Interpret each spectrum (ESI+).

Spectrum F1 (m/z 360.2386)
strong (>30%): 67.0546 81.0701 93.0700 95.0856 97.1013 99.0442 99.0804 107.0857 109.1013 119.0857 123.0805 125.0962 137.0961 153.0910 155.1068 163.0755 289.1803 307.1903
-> Fragment formulas: 307.1903 C18H27O4+, 125.0962 C8H13O+. Tentatively the lipid FA 18:3;O4 (C18H30O6, [M+NH4]+). Confidence 0.56. Elutes at 3.0 min.

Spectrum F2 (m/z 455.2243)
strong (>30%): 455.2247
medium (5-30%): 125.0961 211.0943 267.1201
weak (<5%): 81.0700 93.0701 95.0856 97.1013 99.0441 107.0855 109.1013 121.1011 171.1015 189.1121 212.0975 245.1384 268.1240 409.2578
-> Peaks explained: 267.1201 C12H20NaO5+, 245.1384 C12H21O5+, 211.0943 C9H16NaO4+, 189.1121 C9H17O4+, 125.0961 C8H13O+, 97.1013 C7H13+. Tentative composition C21H36NaO9+. Elutes at 3.1 min.

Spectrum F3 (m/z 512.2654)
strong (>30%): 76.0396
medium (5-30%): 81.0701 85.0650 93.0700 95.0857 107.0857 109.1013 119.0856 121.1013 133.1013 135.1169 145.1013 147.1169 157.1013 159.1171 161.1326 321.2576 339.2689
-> Assigned ions: 133.1013 C10H13+, 85.0650 C5H9O+, 76.0396 C2H6NO2+. Likely formula C26H41NO7S ([M+H]+, ion C26H42NO7S+). Class: Steroids and steroid derivatives. Confidence 0.71. Elutes at 3.1 min.
Candidates, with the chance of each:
  CC(CCC(=O)NCC(=O)O)C1CCC2C3CC=C4CC(OS(=O)(=O)O)CCC4(C)C3CCC12C as [M+H]+ 27%
  CC(CCC(=O)NCC(=O)O)C1CCC2C3C(O)CC4CC(OS(=O)(=O)O)CCC4(C)C3CCC12C as [M+H-H2O]+ 5%
  not listed 68%

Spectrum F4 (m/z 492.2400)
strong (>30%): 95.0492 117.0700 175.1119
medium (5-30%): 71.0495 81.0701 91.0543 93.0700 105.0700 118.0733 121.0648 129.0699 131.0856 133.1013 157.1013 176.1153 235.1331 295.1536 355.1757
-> Likely formula C22H34O11 ([M+NH4]+, ion C22H38NO11+). Confidence 0.88. Elutes at 3.1 min.

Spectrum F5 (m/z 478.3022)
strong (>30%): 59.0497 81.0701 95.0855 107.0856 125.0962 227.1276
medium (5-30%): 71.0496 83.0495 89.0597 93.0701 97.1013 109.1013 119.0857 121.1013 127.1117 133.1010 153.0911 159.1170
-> Fragment formulas: 227.1276 C12H19O4+, 59.0497 C3H7O+. Likely formula C23H40O9 ([M+NH4]+, ion C23H44NO9+). Confidence 0.83. Elutes at 3.1 min.

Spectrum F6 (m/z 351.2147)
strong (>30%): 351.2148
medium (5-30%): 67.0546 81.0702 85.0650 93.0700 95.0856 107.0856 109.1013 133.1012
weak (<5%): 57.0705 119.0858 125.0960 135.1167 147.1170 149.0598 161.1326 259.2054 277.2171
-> Fragments: 95.0856 C7H11+, 81.0702 C6H9+. Tentative composition C18H32NaO5+. Confidence 0.72. Elutes at 3.1 min.

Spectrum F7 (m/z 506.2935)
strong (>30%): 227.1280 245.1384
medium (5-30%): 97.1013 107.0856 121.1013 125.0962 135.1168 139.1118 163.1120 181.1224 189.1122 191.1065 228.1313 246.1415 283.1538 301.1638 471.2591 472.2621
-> Fragments: 245.1384 C12H21O5+, 227.1280 C12H19O4+. Tentative composition C24H44NO10+. Confidence 0.88. Elutes at 3.1 min.

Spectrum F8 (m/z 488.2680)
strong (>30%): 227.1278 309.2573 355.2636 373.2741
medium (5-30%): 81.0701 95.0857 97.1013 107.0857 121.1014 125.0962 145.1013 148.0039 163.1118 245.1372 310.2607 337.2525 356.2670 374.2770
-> Fragment formulas: 309.2573 C23H33+, 227.1278 C12H19O4+. Tentative composition C24H42NO7S+. Class: Steroids and steroid derivatives. Confidence 0.78. Elutes at 3.1 min.

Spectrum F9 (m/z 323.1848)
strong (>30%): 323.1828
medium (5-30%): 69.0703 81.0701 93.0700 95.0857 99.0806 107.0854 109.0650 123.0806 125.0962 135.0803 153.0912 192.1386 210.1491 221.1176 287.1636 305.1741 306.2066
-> Peaks explained: 305.1741 C18H25O4+, 287.1636 C18H23O3+, 153.0912 C9H13O2+, 135.0803 C9H11O+. Tentative composition C18H27O5+. Confidence 0.74. Elutes at 3.1 min.

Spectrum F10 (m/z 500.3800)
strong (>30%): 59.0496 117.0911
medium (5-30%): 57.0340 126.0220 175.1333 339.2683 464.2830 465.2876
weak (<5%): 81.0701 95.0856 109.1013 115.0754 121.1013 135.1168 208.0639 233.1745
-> Tentatively PPG (8), CC(O)COC(C)COC(C)COC(C)COC(C)COC(C)COC(C)COC(C)CO (C24H50O9, [M+NH4]+). Class: Organooxygen compounds. Confidence 0.67. Elutes at 3.1 min.
Candidates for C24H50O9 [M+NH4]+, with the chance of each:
  PPG (8), CC(O)COC(C)COC(C)COC(C)COC(C)COC(C)COC(C)COC(C)CO 67%
  CC(O)COC(C)COC(C)COC(C)COCC(C)OCC(C)OCC(C)OCC(C)O 6%
  not listed 27%

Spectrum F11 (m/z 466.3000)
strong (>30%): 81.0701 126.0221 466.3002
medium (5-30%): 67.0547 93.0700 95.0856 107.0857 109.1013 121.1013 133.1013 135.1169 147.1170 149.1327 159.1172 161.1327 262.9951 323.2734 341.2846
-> [M+H-H2O]+ of C26H45NO5S; probably Taurolithocholic acid, CC(CCC(=O)NCCS(=O)(=O)O)C1CCC2C3CCC4CC(O)CCC4(C)C3CCC12C or a near isomer. A better scan would help confirm this. Confidence 0.83. Elutes at 3.1 min.
Candidates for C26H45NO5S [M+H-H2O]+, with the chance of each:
  Taurolithocholic acid, CC(CCC(=O)NCCS(=O)(=O)O)C1CCC2C3CCC4CC(O)CCC4(C)C3CCC12C 37%
  CC(CCC(=O)NCCS(=O)(=O)O)C1CCC2C3CCC4CC(O)CCC4(C)C3CC(C)C12 4%
  not listed 59%

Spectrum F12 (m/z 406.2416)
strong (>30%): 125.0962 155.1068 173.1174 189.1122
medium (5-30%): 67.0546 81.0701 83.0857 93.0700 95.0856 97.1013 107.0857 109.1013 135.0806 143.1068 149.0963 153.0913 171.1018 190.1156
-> Likely formula C19H32O8 ([M+NH4]+, ion C19H36NO8+). A better scan would help confirm this. Confidence 0.72. Elutes at 3.1 min.
Candidates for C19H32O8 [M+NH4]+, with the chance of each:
  9-(8-carboxyoctanoyloxymethoxy)-9-oxononanoic acid, O=C(O)CCCCCCCC(=O)OCOC(=O)CCCCCCCC(=O)O 15%
  O=C(O)CCCCCCCC(=O)OC(CCCCCCCC(=O)O)C(=O)O (in silico) 3%
  not listed 82%

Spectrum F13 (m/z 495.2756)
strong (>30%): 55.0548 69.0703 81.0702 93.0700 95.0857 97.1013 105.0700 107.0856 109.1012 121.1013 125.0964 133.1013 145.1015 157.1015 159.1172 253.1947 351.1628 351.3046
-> Formula candidates: C30H39O6+ (score 0.47, explains 95%); C27H43O6S+ (score 0.18, explains 100%). By mass alone: 133.1013 C10H13+, 107.0856 C8H11+, 97.1013 C7H13+. Elutes at 3.1 min.

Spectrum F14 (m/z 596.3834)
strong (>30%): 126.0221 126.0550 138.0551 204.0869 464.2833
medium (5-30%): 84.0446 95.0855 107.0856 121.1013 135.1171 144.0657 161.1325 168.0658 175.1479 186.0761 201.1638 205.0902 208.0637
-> Main product ions: 204.0869 C8H14NO5+, 126.0550 C6H8NO2+. Likely formula C32H53NO9 ([M+H]+, ion C32H54NO9+). Class: Steroids and steroid derivatives. Confidence 0.78. Elutes at 3.1 min.
Candidates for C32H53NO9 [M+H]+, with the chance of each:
  CC(=O)NC1C(OC2CCC3(C)C(CCC4C3CC(O)C3(C)C(C(C)CCC(=O)O)CCC43)C2)OC(CO)C(O)C1O 8%
  CC(=O)NC1C(OC2CCC3(C)C(C2)CC(O)C2C3CCC3(C)C(C(C)CCC(=O)O)CCC23)OC(CO)C(O)C1O 6%
  CC(=O)NC1C(OC2CC3C4CCC(C(C)CCC(=O)O)C4(C)CCC3C3(C)CCC(O)CC23)OC(CO)C(O)C1O 4%
  CC(=O)NC1C(OC2CCC3(C)C(C2)C(O)CC2C4CCC(C(C)CCC(=O)O)C4(C)CCC23)OC(CO)C(O)C1O 4%
  not listed 78%

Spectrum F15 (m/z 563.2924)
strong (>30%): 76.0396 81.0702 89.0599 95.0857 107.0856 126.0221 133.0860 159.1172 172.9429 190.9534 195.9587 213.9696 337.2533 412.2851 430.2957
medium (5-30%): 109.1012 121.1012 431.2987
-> By mass alone: 95.0857 C7H11+, 89.0599 C4H9O2+, 76.0396 C2H6NO2+. Elutes at 3.1 min.

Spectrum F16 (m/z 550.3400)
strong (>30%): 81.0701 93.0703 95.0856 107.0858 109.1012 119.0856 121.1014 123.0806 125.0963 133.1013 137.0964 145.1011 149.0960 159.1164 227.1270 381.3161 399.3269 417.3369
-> Likely formula C27H48O8S ([M+NH4]+, ion C27H52NO8S+). Class: Steroids and steroid derivatives. A better scan would help confirm this. Confidence 0.90. Elutes at 3.1 min.

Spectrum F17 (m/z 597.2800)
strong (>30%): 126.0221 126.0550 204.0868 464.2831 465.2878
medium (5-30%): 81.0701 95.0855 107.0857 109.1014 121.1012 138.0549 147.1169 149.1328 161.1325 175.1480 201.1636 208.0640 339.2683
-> By mass alone: 161.1325 C12H17+, 109.1014 C8H13+, 81.0701 C6H9+. Elutes at 3.2 min.

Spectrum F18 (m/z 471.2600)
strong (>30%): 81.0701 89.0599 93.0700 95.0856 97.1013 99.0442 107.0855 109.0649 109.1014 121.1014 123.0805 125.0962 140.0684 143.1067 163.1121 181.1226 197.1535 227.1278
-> Peaks explained: 227.1278 C12H19O4+, 125.0962 C8H13O+. Tentative composition C24H39O9+. Confidence 0.88. Elutes at 3.2 min.

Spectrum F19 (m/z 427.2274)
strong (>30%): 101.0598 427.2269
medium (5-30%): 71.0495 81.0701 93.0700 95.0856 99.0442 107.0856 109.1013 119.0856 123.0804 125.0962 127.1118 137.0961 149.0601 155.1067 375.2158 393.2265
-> Tentative composition C20H36NaO8+. This ion alone may not settle the call. Confidence 0.56. Elutes at 3.2 min.

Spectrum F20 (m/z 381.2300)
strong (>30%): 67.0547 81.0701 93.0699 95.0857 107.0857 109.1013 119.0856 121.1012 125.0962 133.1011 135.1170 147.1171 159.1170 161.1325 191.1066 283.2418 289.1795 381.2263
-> Tentatively the lipid MG 18:5;O2 (C21H32O6, [M+H]+). A better scan would help confirm this. Confidence 0.71. Elutes at 3.2 min.

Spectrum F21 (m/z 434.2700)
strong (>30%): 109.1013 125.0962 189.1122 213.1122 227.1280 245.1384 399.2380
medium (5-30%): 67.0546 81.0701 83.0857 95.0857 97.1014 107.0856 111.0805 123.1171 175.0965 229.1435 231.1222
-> By mass alone: 109.1013 C8H13+, 83.0857 C6H11+, 81.0701 C6H9+. Elutes at 3.2 min.

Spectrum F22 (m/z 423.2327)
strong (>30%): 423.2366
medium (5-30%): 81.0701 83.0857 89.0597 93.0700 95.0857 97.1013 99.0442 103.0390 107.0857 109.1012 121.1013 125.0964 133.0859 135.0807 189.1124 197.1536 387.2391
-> Likely formula C21H36O7 ([M+Na]+, ion C21H36NaO7+). A better scan would help confirm this. Confidence 0.70. Elutes at 3.2 min.

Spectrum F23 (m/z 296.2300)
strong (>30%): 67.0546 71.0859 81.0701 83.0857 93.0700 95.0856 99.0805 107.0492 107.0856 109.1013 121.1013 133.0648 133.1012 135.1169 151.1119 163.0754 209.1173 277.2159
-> Tentatively the lipid FA 18:3;O (C18H30O3, [M+H]+). The selected precursor is its M+1 isotope peak. Confidence 0.62. Elutes at 3.2 min.

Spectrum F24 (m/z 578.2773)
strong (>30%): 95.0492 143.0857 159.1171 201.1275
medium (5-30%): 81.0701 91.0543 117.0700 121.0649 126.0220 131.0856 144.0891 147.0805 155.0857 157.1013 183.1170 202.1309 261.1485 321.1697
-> Fragments: 201.1275 C14H17O+, 159.1171 C12H15+, 143.0857 C11H11+, 95.0492 C6H7O+. Likely formula C26H40O13 ([M+NH4]+, ion C26H44NO13+). Confidence 0.88. Elutes at 3.2 min.

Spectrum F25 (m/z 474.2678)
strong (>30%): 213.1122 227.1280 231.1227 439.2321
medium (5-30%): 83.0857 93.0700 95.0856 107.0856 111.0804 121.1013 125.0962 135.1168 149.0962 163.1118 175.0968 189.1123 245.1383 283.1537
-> Formula candidates: C23H40NO9+ (score 0.15, explains 96%). Neutral losses: H2O + NH3 to 439.2321. By mass alone: 135.1168 C10H15+, 107.0856 C8H11+, 83.0857 C6H11+. Elutes at 3.2 min.

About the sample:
Species: Homo sapiens
MS platform: Q Exactive
Sample metadata: material: feces; method: C18 reverse phase, positive ESI, Q Exactive; time: day 3; extract: ethanol-water (9:1)
MassIVE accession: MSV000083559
